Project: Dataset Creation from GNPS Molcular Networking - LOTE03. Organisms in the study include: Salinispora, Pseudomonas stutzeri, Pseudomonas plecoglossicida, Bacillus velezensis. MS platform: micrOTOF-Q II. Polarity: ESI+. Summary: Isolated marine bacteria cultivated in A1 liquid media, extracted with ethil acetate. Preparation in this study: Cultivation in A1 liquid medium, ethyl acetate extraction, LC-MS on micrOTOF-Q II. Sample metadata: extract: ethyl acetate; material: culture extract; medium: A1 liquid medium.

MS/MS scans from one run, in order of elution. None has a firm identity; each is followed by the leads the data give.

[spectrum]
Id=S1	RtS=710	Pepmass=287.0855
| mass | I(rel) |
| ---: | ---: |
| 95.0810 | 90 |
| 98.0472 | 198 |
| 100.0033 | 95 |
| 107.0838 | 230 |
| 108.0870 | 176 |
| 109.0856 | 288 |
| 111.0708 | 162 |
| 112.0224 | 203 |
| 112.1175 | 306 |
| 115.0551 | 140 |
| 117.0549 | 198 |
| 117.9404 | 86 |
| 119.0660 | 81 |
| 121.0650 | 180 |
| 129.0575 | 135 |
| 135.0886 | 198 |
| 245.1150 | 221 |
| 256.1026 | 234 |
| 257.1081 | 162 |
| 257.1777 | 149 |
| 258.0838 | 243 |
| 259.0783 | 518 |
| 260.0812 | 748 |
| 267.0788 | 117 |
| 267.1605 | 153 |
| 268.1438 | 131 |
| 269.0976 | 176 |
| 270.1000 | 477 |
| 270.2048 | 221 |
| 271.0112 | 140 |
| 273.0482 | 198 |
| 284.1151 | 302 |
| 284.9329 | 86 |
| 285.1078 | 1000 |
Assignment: Mass differences fit HF to 267.0788. Low-mass fragments fit 100.0033 C3H2NO3+. No formula scored well. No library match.

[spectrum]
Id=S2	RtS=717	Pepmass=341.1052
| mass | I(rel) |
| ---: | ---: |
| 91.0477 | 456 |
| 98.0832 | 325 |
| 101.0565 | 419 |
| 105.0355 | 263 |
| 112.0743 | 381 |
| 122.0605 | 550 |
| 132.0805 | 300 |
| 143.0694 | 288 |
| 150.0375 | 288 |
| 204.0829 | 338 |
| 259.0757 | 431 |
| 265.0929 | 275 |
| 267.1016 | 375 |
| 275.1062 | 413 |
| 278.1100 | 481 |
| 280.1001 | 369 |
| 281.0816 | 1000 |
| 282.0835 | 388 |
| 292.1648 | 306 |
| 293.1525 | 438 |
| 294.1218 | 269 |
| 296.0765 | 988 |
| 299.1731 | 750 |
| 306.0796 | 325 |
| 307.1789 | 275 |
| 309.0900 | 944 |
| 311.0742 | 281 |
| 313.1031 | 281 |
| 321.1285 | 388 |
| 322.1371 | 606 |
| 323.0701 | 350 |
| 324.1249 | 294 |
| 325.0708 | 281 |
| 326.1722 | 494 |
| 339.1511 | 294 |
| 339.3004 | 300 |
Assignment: Mass differences fit C2H4O2 to 281.0816, C2H2O3 to 267.1016. No formula scored well. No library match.

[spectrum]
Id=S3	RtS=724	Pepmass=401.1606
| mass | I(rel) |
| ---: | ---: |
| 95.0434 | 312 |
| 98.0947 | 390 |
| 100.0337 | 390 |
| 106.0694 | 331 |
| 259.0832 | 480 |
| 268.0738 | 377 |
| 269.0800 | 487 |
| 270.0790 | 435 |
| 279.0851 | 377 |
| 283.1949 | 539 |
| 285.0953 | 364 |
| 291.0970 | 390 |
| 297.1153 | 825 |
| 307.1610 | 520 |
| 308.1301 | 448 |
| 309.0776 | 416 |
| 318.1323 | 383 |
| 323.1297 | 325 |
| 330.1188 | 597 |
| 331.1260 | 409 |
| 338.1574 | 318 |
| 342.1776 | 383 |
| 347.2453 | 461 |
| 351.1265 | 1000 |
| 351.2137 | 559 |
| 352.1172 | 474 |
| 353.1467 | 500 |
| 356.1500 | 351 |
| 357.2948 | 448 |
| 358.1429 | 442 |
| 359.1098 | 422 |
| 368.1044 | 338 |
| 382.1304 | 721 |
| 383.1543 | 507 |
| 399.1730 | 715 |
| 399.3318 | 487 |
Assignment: Ion formula probably C22H25O7+. Some main peaks are unassigned, so the spectrum may be mixed.

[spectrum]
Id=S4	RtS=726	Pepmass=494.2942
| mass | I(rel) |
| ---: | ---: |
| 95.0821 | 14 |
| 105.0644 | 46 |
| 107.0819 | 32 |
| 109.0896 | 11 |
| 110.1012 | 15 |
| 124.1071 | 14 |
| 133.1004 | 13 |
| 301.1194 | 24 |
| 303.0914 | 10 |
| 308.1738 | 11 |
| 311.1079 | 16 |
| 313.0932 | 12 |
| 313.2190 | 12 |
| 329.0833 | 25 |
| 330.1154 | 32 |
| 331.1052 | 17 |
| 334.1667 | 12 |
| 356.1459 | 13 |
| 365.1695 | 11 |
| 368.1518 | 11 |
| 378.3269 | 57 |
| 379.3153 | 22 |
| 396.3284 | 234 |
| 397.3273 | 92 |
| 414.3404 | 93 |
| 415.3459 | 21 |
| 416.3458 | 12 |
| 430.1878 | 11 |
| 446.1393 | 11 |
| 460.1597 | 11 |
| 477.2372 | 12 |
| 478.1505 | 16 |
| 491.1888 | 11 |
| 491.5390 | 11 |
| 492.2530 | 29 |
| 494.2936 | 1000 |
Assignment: Ion formula probably C27H44NO5S+.

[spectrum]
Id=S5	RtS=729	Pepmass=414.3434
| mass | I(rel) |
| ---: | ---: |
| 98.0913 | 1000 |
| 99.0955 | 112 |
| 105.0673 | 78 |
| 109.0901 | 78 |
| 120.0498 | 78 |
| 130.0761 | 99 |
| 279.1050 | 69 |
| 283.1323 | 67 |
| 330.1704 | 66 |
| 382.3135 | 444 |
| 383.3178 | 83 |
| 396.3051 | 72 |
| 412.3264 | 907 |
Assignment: C27H44NO2+; most likely C27H43NO2 as [M+H]+. No structure assigned.

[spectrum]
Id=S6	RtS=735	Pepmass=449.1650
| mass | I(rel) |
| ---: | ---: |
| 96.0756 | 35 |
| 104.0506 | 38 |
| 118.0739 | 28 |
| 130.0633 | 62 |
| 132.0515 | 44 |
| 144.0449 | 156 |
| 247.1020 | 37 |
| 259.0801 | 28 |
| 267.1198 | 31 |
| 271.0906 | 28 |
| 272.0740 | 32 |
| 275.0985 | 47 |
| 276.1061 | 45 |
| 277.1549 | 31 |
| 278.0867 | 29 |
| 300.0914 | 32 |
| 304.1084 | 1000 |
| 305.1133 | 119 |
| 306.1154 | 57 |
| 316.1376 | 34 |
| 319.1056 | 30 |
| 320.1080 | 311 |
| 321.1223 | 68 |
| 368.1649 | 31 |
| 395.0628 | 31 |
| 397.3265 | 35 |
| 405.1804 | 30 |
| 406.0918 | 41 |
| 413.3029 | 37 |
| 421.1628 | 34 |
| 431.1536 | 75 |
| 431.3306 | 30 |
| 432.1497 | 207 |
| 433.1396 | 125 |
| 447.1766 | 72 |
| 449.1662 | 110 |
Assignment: No formula scored well. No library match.

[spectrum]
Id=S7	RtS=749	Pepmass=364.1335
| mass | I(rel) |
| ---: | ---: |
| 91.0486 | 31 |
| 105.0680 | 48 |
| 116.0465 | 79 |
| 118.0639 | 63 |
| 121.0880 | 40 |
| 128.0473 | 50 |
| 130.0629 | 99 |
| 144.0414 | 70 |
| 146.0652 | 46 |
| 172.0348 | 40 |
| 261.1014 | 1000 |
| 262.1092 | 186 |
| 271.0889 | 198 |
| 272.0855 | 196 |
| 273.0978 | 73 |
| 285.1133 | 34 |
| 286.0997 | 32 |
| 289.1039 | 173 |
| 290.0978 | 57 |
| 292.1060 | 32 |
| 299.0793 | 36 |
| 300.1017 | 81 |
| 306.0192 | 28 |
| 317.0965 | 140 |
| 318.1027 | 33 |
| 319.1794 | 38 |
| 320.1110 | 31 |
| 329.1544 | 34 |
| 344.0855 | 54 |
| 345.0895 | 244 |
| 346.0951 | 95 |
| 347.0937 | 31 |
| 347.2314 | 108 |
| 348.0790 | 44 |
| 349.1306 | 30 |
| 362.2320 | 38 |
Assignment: Ranked ion formulas (unconfirmed): C17H22N3O4S+, score 0.50. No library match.

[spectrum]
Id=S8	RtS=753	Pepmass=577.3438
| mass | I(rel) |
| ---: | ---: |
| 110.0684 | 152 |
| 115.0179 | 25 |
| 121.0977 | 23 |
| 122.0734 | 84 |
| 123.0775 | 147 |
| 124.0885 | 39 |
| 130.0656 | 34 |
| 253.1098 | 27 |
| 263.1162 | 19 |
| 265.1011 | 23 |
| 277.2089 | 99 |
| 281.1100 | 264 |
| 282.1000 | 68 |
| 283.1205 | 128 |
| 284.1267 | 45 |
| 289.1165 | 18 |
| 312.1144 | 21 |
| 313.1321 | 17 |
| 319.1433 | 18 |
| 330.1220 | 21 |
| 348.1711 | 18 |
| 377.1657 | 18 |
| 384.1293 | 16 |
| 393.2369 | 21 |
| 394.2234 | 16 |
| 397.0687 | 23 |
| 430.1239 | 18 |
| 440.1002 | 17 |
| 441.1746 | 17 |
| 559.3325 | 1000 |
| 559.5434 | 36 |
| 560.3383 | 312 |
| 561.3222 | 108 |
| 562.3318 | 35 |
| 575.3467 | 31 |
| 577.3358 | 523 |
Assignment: Mass differences fit H2O to 559.3325. Ranked ion formulas (unconfirmed): C30H49N4O5S+, score 0.17. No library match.
